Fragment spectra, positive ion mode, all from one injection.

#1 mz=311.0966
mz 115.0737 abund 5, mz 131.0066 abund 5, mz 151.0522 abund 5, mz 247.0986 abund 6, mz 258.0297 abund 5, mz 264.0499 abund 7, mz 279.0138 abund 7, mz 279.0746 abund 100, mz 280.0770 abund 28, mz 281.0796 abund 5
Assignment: [M+H]+ of C15H13F3N2O2; best candidate, uncertain: COC(=O)c1cccnc1Nc1cccc(C(F)(F)F)c1C. This scan alone may not settle the call. RT 104 s.
Chance of each structure for C15H13F3N2O2 [M+H]+: COC(=O)c1cccnc1Nc1cccc(C(F)(F)F)c1C 0.64; other 0.36
Peak formulas, by exact mass: 115.0737: C6H11O2+ (loss of C9H3F3N2); 279.0746: C14H10F3N2O+ (loss of CH4O)

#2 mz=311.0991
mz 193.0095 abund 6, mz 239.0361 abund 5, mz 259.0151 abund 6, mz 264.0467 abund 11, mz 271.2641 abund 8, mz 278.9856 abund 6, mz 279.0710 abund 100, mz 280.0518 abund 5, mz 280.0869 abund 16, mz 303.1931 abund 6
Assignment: C15H16N2NaO4+; most likely C15H16N2O4 as [M+Na]+. No structure assigned. This ion alone may not settle the call. RT 135 s.
Peak formulas, by exact mass: 279.0710: C14H12N2NaO3+ (loss of CH4O)

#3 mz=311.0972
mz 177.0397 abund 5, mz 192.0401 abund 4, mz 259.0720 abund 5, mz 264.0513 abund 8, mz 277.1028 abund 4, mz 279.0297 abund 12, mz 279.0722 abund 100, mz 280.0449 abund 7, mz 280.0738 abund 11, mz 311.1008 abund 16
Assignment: [M+H]+ of C15H13F3N2O2; best candidate, uncertain: COC(=O)c1cccnc1Nc1cccc(C(F)(F)F)c1C. RT 167 s.
Chance of each structure for C15H13F3N2O2 [M+H]+: COC(=O)c1cccnc1Nc1cccc(C(F)(F)F)c1C 0.66; other 0.34
Peak formulas, by exact mass: 279.0722: C14H10F3N2O+ (loss of CH4O); 311.1008: C15H14F3N2O2+ precursor

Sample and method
Source given for the study: animalia
MS platform: maXis
Preparation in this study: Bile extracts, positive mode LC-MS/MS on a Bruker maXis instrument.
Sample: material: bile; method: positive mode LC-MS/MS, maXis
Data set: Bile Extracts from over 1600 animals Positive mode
Keywords: Bile Acids, Animals, Bile Salts
MassIVE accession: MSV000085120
